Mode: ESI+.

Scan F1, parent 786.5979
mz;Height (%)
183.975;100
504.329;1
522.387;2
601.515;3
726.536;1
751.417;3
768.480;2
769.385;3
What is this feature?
Tentatively the lipid PA 41:3 (C44H81O8P, [M+NH4]+). (p = 0.69). Retention time: 14.5 min.

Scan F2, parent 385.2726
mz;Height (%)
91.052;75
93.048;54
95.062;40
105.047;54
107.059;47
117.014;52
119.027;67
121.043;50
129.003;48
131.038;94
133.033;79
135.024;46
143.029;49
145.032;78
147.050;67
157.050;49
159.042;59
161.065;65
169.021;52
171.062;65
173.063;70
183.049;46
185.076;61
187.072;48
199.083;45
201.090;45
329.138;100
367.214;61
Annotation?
Tentative composition C25H37O3+. This scan alone may not settle the call. Some main peaks are unassigned, so the spectrum may be mixed. Retention time: 15.3 min.

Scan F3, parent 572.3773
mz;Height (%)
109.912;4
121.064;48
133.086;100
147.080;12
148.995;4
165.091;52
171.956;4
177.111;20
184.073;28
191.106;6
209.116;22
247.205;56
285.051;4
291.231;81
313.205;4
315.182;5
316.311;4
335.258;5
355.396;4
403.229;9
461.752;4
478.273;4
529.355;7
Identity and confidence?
Candidate ion formulas, none certain: C30H54NO9+ (score 0.21, explains 93%). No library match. Retention time: 15.1 min.

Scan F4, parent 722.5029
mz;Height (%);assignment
117.091;3;
121.065;20;C8H9O+
131.070;10;C6H11O3+
133.086;100;C6H13O3+
134.089;2;
135.080;5;C9H11O+
147.080;17;C10H11O+
149.096;8;C10H13O+
163.111;6;C11H15O+
165.091;21;C10H13O2+
167.107;4;
175.096;5;C8H15O4+
177.112;19;C8H17O4+
184.073;4;
191.107;6;C12H15O2+
193.122;5;C12H17O2+
209.117;8;C12H17O3+
211.132;3;
221.140;3;
247.205;54;C17H27O+
248.207;2;
261.219;2;
273.221;8;C19H29O+
289.252;4;
291.231;73;C19H31O2+
292.235;6;
317.247;3;
335.258;3;
Best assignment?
Tentatively CCCCCCCCCc1ccc(OCCOCCOCCOCCOCCOCCOCCOCCOCCOCCOCCO)cc1 or a related isomer (C37H68O12, [M+NH4]+). Class: Phenol ethers. (p = 0.53). Retention time: 15.1 min.
Ranked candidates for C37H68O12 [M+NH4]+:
- 0.39 CCCCCCCCCc1ccc(OCCOCCOCCOCCOCCOCCOCCOCCOCCOCCOCCO)cc1
- 0.05 CCCCCCC(C)(C)c1ccc(OCCOCCOCCOCCOCCOCCOCCOCCOCCOCCOCCO)cc1
- 0.05 CCC(C)CCC(CC)c1ccc(OCCOCCOCCOCCOCCOCCOCCOCCOCCOCCOCCO)cc1
- 0.04 CCCCCC(C)(CC)c1ccc(OCCOCCOCCOCCOCCOCCOCCOCCOCCOCCOCCO)cc1
- 0.47 something else

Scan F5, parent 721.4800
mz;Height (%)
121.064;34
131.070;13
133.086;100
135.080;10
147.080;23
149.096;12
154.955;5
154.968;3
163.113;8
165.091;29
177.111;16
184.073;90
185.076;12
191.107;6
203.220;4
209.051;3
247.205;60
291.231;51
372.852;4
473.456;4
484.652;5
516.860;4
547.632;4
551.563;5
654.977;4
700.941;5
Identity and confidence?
Candidate ion formulas, none certain: C48H65O5+ (score 0.08, explains 84%). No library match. Retention time: 15.1 min.

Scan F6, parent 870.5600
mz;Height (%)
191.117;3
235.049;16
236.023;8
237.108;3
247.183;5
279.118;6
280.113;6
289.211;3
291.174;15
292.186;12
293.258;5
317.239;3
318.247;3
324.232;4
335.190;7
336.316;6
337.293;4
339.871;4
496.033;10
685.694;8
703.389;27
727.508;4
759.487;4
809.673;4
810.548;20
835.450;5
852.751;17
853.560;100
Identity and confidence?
Tentative composition C43H82NO16+. What was isolated is the M+2 isotope of that ion. Retention time: 15.0 min.

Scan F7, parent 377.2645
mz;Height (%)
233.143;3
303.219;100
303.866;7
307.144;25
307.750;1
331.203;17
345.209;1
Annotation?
Tentative composition C21H38NaO4+. This scan alone may not settle the call. Some main peaks are unassigned, so the spectrum may be mixed. Retention time: 14.9 min.

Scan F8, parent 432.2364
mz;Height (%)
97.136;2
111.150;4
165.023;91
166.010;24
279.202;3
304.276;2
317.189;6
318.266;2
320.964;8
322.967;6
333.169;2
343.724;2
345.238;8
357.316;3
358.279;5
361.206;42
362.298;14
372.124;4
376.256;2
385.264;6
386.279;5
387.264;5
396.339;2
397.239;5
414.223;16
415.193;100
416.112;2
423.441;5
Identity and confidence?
Tentative composition C24H34NO6+. This scan alone may not settle the call. Some main peaks are unassigned, so the spectrum may be mixed. Retention time: 14.6 min.

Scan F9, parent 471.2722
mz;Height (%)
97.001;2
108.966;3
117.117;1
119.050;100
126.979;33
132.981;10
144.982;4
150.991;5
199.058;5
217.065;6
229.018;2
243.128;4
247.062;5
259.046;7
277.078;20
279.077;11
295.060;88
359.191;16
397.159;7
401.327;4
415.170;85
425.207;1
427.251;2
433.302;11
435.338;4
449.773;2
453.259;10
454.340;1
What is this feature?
Tentative composition C28H39O6+. This scan alone may not settle the call. Some main peaks are unassigned, so the spectrum may be mixed. Retention time: 14.8 min.

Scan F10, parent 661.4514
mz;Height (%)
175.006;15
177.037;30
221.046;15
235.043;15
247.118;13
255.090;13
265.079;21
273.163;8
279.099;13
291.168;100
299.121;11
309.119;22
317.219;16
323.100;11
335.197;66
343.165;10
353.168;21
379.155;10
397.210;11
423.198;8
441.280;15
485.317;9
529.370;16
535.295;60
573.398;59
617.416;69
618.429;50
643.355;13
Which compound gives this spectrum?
Tentative composition C35H65O11+. This scan alone may not settle the call. Some main peaks are unassigned, so the spectrum may be mixed. Retention time: 14.5 min.

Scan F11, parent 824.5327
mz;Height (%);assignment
191.072;3;
219.085;2;
235.067;13;
247.172;4;C16H23O2+
255.187;2;
265.142;1;
279.087;6;C14H15O6+
289.215;2;
291.208;17;C22H27+
299.132;3;
317.249;3;
323.238;4;C23H31O+
335.216;10;
343.180;2;
367.156;3;
411.256;2;
455.264;2;
599.520;1;
625.613;2;
639.622;2;
681.382;5;
763.603;7;
764.551;83;
789.523;2;
806.473;5;
807.552;100;
808.351;5;
824.540;2;C41H78NO15+ (precursor)
Identity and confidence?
Ion formula C41H78NO15+; adduct and structure open. This scan alone may not settle the call. (p = 0.92). Retention time: 14.9 min.

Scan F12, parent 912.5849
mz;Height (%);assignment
191.048;3;
219.079;3;
235.032;25;
247.121;9;
255.073;4;
265.161;2;
273.128;4;C20H17O+
279.060;14;
289.176;4;
291.169;35;
299.074;6;C13H15O8+
305.260;2;
317.250;7;C21H33O2+
323.105;6;C23H15O2+
335.186;18;C19H27O5+
343.141;4;
367.161;4;
379.311;2;
411.194;4;
455.225;4;
499.284;3;
543.321;3;
587.337;2;
652.566;2;
769.413;5;C36H65O17+
852.586;31;
895.543;100;
896.309;3;
What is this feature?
Tentative composition C45H86NO17+. This scan alone may not settle the call. (p = 0.80). Retention time: 14.6 min.

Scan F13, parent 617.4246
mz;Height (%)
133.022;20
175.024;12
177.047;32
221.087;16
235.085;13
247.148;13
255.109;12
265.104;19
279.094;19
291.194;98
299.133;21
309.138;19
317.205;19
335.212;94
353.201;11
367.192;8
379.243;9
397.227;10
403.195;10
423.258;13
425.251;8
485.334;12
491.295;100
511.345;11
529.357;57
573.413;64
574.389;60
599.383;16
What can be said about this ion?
Ion formula C33H61O10+; adduct and structure open. This scan alone may not settle the call. Some main peaks are unassigned, so the spectrum may be mixed. Retention time: 14.6 min.

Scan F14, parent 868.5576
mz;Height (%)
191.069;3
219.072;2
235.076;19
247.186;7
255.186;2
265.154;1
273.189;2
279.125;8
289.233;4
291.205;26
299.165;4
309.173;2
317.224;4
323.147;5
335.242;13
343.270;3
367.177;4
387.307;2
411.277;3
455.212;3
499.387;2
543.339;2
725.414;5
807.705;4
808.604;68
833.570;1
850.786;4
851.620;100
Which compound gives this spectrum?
Ion formula C43H82NO16+; adduct and structure open. This scan alone may not settle the call. Some main peaks are unassigned, so the spectrum may be mixed. Retention time: 14.8 min.

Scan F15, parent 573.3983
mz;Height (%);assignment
133.038;19;
165.044;4;
175.049;6;
177.071;19;C14H9+
191.065;4;
221.091;11;
235.087;15;
247.157;6;
253.083;5;C16H13O3+
255.131;17;
265.115;11;
273.206;5;C15H29O4+
279.130;8;
291.217;100;C15H31O5+
309.147;8;C20H21O3+
317.219;11;
323.158;11;
335.228;45;
359.177;10;
379.235;11;C18H35O8+
403.208;7;
441.311;5;
447.259;94;C22H39O9+
467.299;7;
485.346;32;C27H49O7+ (loss of C4H8O2)
529.365;34;
530.390;25;
555.381;10;
Best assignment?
Likely formula C31H56O9 ([M+H]+, ion C31H57O9+). This scan alone may not settle the call. (p = 0.85). Retention time: 14.8 min.
Ranked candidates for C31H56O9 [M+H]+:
- 0.43 CCCCCCCCCc1ccc(OCCOCCOCCOCCOCCOCCOCCOCCO)cc1
- 0.03 CCCCCCC(C)(C)c1ccc(OCCOCCOCCOCCOCCOCCOCCOCCO)cc1
- 0.03 CCC(C)CCC(CC)c1ccc(OCCOCCOCCOCCOCCOCCOCCOCCO)cc1
- 0.51 something else

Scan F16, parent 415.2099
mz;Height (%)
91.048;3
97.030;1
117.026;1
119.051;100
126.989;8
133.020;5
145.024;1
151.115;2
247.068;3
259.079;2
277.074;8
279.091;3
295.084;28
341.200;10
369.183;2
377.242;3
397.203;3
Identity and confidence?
Tentative composition C24H31O6+. This ion alone may not settle the call. Some main peaks are unassigned, so the spectrum may be mixed. Retention time: 14.9 min.

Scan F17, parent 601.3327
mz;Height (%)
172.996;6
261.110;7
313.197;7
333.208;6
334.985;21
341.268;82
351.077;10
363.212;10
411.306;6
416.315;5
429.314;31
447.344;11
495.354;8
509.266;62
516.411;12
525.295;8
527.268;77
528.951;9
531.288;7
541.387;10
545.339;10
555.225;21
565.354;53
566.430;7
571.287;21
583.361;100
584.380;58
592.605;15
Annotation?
Tentative composition C27H54O12P+. This scan alone may not settle the call. Some main peaks are unassigned, so the spectrum may be mixed. Retention time: 14.6 min.

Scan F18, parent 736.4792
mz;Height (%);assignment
175.008;2;
183.988;1;
190.993;3;
209.018;1;
211.050;1;
219.035;1;
235.016;13;
247.127;4;
255.083;2;
273.160;1;
279.066;6;C17H11O4+
289.191;1;
291.155;17;C17H23O4+
299.121;2;
305.174;2;
317.195;2;
323.076;3;
335.185;9;C19H27O5+
349.216;1;
367.106;2;
411.159;2;
593.300;7;
631.430;1;
675.562;4;
676.467;46;C35H66NO11+ (loss of C2H4O2)
718.551;3;
719.462;100;C37H67O13+ (loss of NH3)
720.234;3;
Which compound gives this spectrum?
Tentative composition C37H70NO13+. This scan alone may not settle the call. (p = 0.88). Retention time: 15.3 min.

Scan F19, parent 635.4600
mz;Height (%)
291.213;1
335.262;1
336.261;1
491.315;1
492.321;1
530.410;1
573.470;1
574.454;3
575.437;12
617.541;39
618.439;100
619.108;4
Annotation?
Neutral losses: NH3 to 618.439, C2H4O2 to 575.437. No formula scored well. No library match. Retention time: 14.7 min.

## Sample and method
Sample origin: Homo sapiens
MS platform: LTQ Orbitrap Velos
Preparation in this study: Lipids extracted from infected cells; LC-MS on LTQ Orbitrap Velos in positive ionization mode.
Dose: MOI 5
Method: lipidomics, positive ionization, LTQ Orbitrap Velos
Strain: 2B4
Time: 60 h post-infection
Treatment: mock infection
Material: cells
Dataset: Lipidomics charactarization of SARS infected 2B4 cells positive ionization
Keywords: proteomics
